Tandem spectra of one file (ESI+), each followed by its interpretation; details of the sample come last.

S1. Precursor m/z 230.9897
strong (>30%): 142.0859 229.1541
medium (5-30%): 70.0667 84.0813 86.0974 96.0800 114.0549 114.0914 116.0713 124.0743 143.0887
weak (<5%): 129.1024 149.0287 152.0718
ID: No annotation. Observed at 0.3 min.

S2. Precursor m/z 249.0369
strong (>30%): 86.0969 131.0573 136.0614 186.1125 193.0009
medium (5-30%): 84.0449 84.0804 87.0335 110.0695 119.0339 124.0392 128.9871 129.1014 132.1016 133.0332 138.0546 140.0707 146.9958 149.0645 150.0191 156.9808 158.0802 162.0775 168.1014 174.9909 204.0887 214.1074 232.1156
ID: Small ions: 84.0449 C4H6NO+. Possible markers: 84.0449 (glutamate or glutamine fragment). Observed at 0.4 min.

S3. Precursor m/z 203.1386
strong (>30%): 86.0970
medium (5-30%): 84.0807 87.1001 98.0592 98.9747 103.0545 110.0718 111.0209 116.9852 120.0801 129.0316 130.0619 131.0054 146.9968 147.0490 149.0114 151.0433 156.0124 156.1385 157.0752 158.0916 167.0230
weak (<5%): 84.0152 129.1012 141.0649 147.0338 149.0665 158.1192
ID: Likely formula C9H18N2O3 ([M+H]+, ion C9H19N2O3+). (p = 0.76). Observed at 0.4 min.
Fragment ions: m/z 141.0649 C6H9N2O2+ (C3H10O lost); m/z 129.1012 C6H13N2O+ (C3H6O2 lost); m/z 103.0545 C8H7+; m/z 98.0592 C5H8NO+; m/z 86.0970 C5H12N+; m/z 84.0807 C5H10N+

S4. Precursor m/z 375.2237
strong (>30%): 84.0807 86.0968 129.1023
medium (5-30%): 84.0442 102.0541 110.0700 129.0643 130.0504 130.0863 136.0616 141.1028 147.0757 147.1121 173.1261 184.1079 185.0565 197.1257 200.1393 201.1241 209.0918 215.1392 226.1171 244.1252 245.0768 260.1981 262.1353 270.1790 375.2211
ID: Tentatively Asp-Lys-Leu, CC(C)CC(NC(=O)C(CCCCN)NC(=O)C(N)CC(=O)O)C(=O)O or a related isomer (C16H30N4O6, [M+H]+). Likely class: Polypeptides. (p = 0.52). Observed at 0.5 min.
Structure candidates for C16H30N4O6 [M+H]+, most likely first: 9% Asp-Lys-Leu, CC(C)CC(NC(=O)C(CCCCN)NC(=O)C(N)CC(=O)O)C(=O)O; 5% Asp-Lys-Ile, CCC(C)C(NC(=O)C(CCCCN)NC(=O)C(N)CC(=O)O)C(=O)O; 86% other
Fragment ions: m/z 375.2211 C16H31N4O6+ (precursor); m/z 245.0768 C9H13N2O6+; m/z 226.1171 C10H16N3O3+; m/z 215.1392 C10H19N2O3+; m/z 201.1241 C9H17N2O3+; m/z 200.1393 C9H18N3O2+; m/z 185.0565 C7H9N2O4+; m/z 184.1079 C8H14N3O2+; m/z 147.1121 C6H15N2O2+; m/z 147.0757 C5H11N2O3+; m/z 141.1028 C7H13N2O+; m/z 130.0863 C6H12NO2+; m/z 130.0504 C5H8NO3+; m/z 129.1023 C6H13N2O+; m/z 102.0541 C4H8NO2+; m/z 86.0968 C5H12N+; m/z 84.0807 C5H10N+; m/z 84.0442 C4H6NO+

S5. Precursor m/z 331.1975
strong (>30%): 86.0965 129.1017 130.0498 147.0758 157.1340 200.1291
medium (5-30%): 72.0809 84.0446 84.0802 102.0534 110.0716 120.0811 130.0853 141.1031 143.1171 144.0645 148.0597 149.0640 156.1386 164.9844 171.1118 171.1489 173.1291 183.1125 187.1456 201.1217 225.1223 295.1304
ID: Ion formula probably C14H27N4O5+. (p = 0.69). Observed at 0.5 min.
Fragment ions: m/z 225.1223 C11H17N2O3+; m/z 183.1125 C9H15N2O2+; m/z 173.1291 C8H17N2O2+; m/z 171.1489 C9H19N2O+; m/z 171.1118 C8H15N2O2+; m/z 157.1340 C8H17N2O+; m/z 156.1386 C9H18NO+; m/z 148.0597 C5H10NO4+; m/z 147.0758 C5H11N2O3+; m/z 144.0645 C6H10NO3+; m/z 143.1171 C7H15N2O+; m/z 141.1031 C7H13N2O+; m/z 130.0853 C6H12NO2+; m/z 130.0498 C5H8NO3+; m/z 129.1017 C6H13N2O+; m/z 110.0716 C5H8N3+; m/z 86.0965 C5H12N+; m/z 84.0802 C5H10N+; m/z 84.0446 C4H6NO+; m/z 72.0809 C4H10N+

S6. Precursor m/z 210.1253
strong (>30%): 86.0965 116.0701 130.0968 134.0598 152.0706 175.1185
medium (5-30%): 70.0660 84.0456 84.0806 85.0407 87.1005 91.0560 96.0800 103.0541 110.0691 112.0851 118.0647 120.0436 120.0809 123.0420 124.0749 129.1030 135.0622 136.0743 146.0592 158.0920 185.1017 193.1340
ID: Small ions: 158.0920 C6H12N3O2+, 152.0706 C8H10NO2+, 129.1030 C6H13N2O+, 118.0647 C8H8N+, 103.0541 C8H7+, 96.0800 C6H10N+, 86.0965 C5H12N+, 84.0806 C5H10N+, 70.0660 C4H8N+. Possible markers: 86.0965 (leucine or isoleucine immonium), 84.0806 (lysine or pipecolate immonium), 70.0660 (proline immonium). Observed at 0.5 min.

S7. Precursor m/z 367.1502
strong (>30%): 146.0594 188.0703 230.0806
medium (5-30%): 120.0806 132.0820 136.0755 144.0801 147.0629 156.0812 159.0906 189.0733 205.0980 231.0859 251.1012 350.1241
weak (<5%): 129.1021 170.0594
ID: Tentatively 1-beta-D-Glucopyranosyl-L-tryptophan, NC(Cc1cn(C2OC(CO)C(O)C(O)C2O)c2ccccc12)C(=O)O or a related isomer (C17H22N2O7, [M+H]+). (p = 0.61). Observed at 0.5 min.
Structure candidates for C17H22N2O7 [M+H]+, most likely first: 29% Tryptophan 2-C-mannoside, NC(Cc1c(C2OC(CO)C(O)C(O)C2O)[nH]c2ccccc12)C(=O)O; 9% 1-beta-D-Glucopyranosyl-L-tryptophan, NC(Cc1cn(C2OC(CO)C(O)C(O)C2O)c2ccccc12)C(=O)O; 4% NC(Cc1c[nH]c2ccccc12)C(=O)OC1C(O)OC(CO)C(O)C1O; 58% other
Fragment ions: m/z 350.1241 C17H20NO7+ (NH3 lost); m/z 251.1012 C12H15N2O4+; m/z 230.0806 C13H12NO3+; m/z 205.0980 C11H13N2O2+; m/z 188.0703 C11H10NO2+; m/z 170.0594 C11H8NO+; m/z 159.0906 C10H11N2+; m/z 156.0812 C11H10N+; m/z 146.0594 C9H8NO+; m/z 144.0801 C10H10N+; m/z 136.0755 C8H10NO+; m/z 129.1021 C6H13N2O+

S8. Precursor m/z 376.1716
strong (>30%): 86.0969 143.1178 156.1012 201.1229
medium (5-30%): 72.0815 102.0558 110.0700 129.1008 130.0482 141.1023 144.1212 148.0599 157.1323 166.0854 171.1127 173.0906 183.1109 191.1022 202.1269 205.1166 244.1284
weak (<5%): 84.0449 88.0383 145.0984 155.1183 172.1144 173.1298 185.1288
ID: Likely formula C15H25N3O8 ([M+H]+, ion C15H26N3O8+). Likely class: Polypeptides. (p = 0.97). Observed at 0.6 min.
Structure candidates for C15H25N3O8 [M+H]+, most likely first: 15% Asp-Ile-Glu, CCC(C)C(NC(=O)C(N)CC(=O)O)C(=O)NC(CCC(=O)O)C(=O)O; 4% Asp-Leu-Glu, CC(C)CC(NC(=O)C(N)CC(=O)O)C(=O)NC(CCC(=O)O)C(=O)O; 81% other
Fragment ions: m/z 244.1284 C10H18N3O4+; m/z 201.1229 C9H17N2O3+; m/z 191.1022 C7H15N2O4+; m/z 185.1288 C9H17N2O2+; m/z 171.1127 C8H15N2O2+; m/z 166.0854 C9H12NO2+; m/z 156.1012 C8H14NO2+; m/z 155.1183 C8H15N2O+; m/z 148.0599 C5H10NO4+; m/z 143.1178 C7H15N2O+; m/z 141.1023 C7H13N2O+; m/z 102.0558 C4H8NO2+; m/z 88.0383 C3H6NO2+; m/z 86.0969 C5H12N+; m/z 84.0449 C4H6NO+; m/z 72.0815 C4H10N+

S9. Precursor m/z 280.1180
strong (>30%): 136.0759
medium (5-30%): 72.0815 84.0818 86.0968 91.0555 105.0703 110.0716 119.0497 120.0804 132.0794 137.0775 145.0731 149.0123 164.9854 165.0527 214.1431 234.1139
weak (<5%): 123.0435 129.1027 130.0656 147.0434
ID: Likely formula C14H17NO5 ([M+H]+, ion C14H18NO5+). Likely class: Carboxylic acids and derivatives. (p = 0.89). Observed at 0.6 min.
Structure candidates for C14H17NO5 [M+H]+, most likely first: 10% CC(=O)CCC(=O)NC(Cc1ccc(O)cc1)C(=O)O (in silico); 90% other
Fragment ions: m/z 147.0434 C9H7O2+; m/z 136.0759 C8H10NO+; m/z 130.0656 C9H8N+; m/z 123.0435 C7H7O2+; m/z 119.0497 C8H7O+; m/z 105.0703 C8H9+; m/z 86.0968 C5H12N+; m/z 72.0815 C4H10N+

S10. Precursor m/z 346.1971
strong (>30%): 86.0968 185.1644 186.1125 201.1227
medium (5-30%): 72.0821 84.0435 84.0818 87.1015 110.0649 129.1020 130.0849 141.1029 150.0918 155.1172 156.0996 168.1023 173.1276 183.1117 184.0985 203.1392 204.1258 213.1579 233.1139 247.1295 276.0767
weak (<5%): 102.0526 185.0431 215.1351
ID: Tentatively Leu-Asp-Val, CC(C)CC(N)C(=O)NC(CC(=O)O)C(=O)NC(C(=O)O)C(C)C or a related isomer (C15H27N3O6, [M+H]+). (p = 0.51). Observed at 0.6 min.
Fragment ions: m/z 247.1295 C10H19N2O5+ (C5H9NO lost); m/z 233.1139 C9H17N2O5+; m/z 203.1392 C9H19N2O3+; m/z 201.1227 C9H17N2O3+; m/z 186.1125 C9H16NO3+; m/z 185.1644 C10H21N2O+; m/z 183.1117 C9H15N2O2+; m/z 173.1276 C8H17N2O2+; m/z 168.1023 C9H14NO2+; m/z 155.1172 C8H15N2O+; m/z 150.0918 C9H12NO+; m/z 141.1029 C7H13N2O+; m/z 129.1020 C6H13N2O+; m/z 86.0968 C5H12N+; m/z 84.0435 C4H6NO+

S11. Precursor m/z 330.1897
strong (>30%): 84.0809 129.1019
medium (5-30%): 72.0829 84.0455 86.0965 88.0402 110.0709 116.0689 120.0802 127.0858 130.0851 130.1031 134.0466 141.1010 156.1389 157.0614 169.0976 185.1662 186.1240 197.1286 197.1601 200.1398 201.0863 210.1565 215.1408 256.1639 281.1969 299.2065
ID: Small ions: 156.1389 C9H18NO+, 110.0709 C5H8N3+, 86.0965 C5H12N+, 84.0809 C5H10N+. Possible markers: 86.0965 (leucine or isoleucine immonium), 84.0809 (lysine or pipecolate immonium). Observed at 0.6 min.

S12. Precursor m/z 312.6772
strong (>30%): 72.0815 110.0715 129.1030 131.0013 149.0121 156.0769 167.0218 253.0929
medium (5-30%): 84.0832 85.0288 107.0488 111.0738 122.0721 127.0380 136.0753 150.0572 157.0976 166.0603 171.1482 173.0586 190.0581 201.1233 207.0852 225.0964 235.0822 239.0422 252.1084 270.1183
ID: Small ions: 85.0288 C4H5O2+, 72.0815 C4H10N+. Observed at 0.7 min.

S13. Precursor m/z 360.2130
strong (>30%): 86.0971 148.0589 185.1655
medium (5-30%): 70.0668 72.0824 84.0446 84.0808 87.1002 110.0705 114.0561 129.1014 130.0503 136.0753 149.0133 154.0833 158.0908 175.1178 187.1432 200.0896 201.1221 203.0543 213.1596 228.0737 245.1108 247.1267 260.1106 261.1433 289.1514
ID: Likely formula C16H29N3O6 ([M+H]+, ion C16H30N3O6+). (p = 0.88). Observed at 0.8 min.
Fragment ions: m/z 261.1433 C11H21N2O5+ (C5H9NO lost); m/z 213.1596 C11H21N2O2+; m/z 203.0543 C8H11O6+; m/z 201.1221 C9H17N2O3+; m/z 187.1432 C9H19N2O2+; m/z 185.1655 C10H21N2O+; m/z 136.0753 C8H10NO+; m/z 130.0503 C5H8NO3+; m/z 129.1014 C6H13N2O+; m/z 110.0705 C5H8N3+; m/z 86.0971 C5H12N+; m/z 84.0808 C5H10N+; m/z 84.0446 C4H6NO+

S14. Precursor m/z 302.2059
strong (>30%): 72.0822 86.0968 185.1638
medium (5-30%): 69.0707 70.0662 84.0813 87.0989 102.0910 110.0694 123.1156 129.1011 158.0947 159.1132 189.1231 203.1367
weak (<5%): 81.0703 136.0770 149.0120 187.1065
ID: Likely formula C14H27N3O4 ([M+H]+, ion C14H28N3O4+). A better scan would help confirm this. (p = 0.80). Observed at 0.8 min.
Fragment ions: m/z 189.1231 C8H17N2O3+; m/z 187.1065 C8H15N2O3+; m/z 185.1638 C10H21N2O+; m/z 159.1132 C7H15N2O2+; m/z 129.1011 C6H13N2O+; m/z 102.0910 C5H12NO+; m/z 86.0968 C5H12N+; m/z 84.0813 C5H10N+; m/z 81.0703 C6H9+; m/z 69.0707 C5H9+

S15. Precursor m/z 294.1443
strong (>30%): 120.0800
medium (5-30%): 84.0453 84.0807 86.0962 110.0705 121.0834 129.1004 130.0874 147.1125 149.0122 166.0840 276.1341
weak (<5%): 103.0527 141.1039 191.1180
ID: Tentatively Gln-Phe, NC(=O)CCC(N)C(=O)NC(Cc1ccccc1)C(=O)O or a related isomer (C14H19N3O4, [M+H]+). Likely class: Carboxylic acids and derivatives. (p = 0.69). Observed at 0.9 min.
Structure candidates for C14H19N3O4 [M+H]+, most likely first: 69% Gln-Phe, NC(=O)CCC(N)C(=O)NC(Cc1ccccc1)C(=O)O; 31% other
Fragment ions: m/z 276.1341 C14H18N3O3+ (H2O lost); m/z 191.1180 C11H15N2O+; m/z 147.1125 C6H15N2O2+; m/z 110.0705 C5H8N3+; m/z 86.0962 C5H12N+; m/z 84.0807 C5H10N+

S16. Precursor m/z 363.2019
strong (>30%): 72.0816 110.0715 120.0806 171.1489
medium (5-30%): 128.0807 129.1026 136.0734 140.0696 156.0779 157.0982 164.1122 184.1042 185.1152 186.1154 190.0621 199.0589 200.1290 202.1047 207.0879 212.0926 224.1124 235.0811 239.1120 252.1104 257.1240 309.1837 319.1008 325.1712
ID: Ranked ion formulas (unconfirmed): C18H27N4O4+ 0.21. Small ions: 129.1026 C6H13N2O+, 72.0816 C4H10N+. Observed at 0.9 min.

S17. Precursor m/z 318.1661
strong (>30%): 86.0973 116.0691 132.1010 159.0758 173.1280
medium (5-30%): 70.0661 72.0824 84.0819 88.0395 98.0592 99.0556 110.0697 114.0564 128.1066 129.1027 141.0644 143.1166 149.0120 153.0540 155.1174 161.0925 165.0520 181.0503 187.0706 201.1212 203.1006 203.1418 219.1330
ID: Likely formula C13H23N3O6 ([M+H]+, ion C13H24N3O6+). A better scan would help confirm this. (p = 0.93). Observed at 0.9 min.
Structure candidates for C13H23N3O6 [M+H]+, most likely first: 6% Asp-Ala-Ile, CCC(C)C(NC(=O)C(C)NC(=O)C(N)CC(=O)O)C(=O)O; 5% Asp-Ala-Leu, CC(C)CC(NC(=O)C(C)NC(=O)C(N)CC(=O)O)C(=O)O; 89% other
Fragment ions: m/z 219.1330 C9H19N2O4+ (C4H5NO2 lost); m/z 203.1418 C12H17N3+•; m/z 187.0706 C7H11N2O4+; m/z 173.1280 C8H17N2O2+; m/z 161.0925 C6H13N2O3+; m/z 159.0758 C6H11N2O3+; m/z 155.1174 C8H15N2O+; m/z 153.0540 C8H9O3+; m/z 132.1010 C6H14NO2+; m/z 129.1027 C6H13N2O+; m/z 128.1066 C7H14NO+; m/z 99.0556 C4H7N2O+; m/z 98.0592 C5H8NO+; m/z 88.0395 C3H6NO2+; m/z 86.0973 C5H12N+

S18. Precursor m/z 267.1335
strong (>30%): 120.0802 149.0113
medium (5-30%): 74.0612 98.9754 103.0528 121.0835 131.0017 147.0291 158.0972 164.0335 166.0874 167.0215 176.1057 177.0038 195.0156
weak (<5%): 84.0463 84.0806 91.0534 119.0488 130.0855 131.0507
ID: Ion formula probably C13H19N2O4+. The call may need more than this one scan. (p = 0.74). Observed at 1.0 min.
Structure candidates for C13H18N2O4 [M+H]+, most likely first: 25% COC(=O)C(Cc1ccc(O)cc1)NC(=O)C(C)N; 75% other
Fragment ions: m/z 167.0215 C7H5NO4+•; m/z 164.0335 C8H6NO3+; m/z 158.0972 C11H12N+; m/z 130.0855 C6H12NO2+; m/z 119.0488 C8H7O+; m/z 91.0534 C7H7+; m/z 84.0806 C5H10N+

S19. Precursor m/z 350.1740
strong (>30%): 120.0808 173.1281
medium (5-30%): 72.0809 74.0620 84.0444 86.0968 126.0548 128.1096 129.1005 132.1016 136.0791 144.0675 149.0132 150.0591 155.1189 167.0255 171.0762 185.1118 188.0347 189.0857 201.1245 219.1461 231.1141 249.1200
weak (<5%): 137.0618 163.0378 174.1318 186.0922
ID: Likely formula C14H27N3O5S ([M+H]+, ion C14H28N3O5S+). (p = 0.86). Observed at 1.0 min.
Fragment ions: m/z 189.0857 C7H13N2O4+; m/z 188.0347 C10H6NO3+; m/z 186.0922 C12H12NO+; m/z 173.1281 C8H17N2O2+; m/z 171.0762 C7H11N2O3+; m/z 150.0591 C5H12NO2S+; m/z 136.0791 C5H14NOS+; m/z 132.1016 C6H14NO2+; m/z 126.0548 C6H8NO2+; m/z 86.0968 C5H12N+; m/z 84.0444 C4H6NO+; m/z 72.0809 C4H10N+

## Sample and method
Source given for the study: food metagenome
MS platform: maXis
Study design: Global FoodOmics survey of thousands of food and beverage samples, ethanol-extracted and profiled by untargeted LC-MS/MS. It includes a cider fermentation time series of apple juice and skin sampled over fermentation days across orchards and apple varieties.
Sample: strain: apple variety Ribston Pippen; method: C18 reverse phase, positive ESI, maXis Impact HD; extract: methanol; time: day 15 of fermentation; latitude and longitude as deposited: 33.07 N, 116.59 W; material: supernatant from fermenting juice
Title: GFOP - Food - Plate1-26;28
Tags: Food, Global FoodOmics, GFOP, Beverage
Accession: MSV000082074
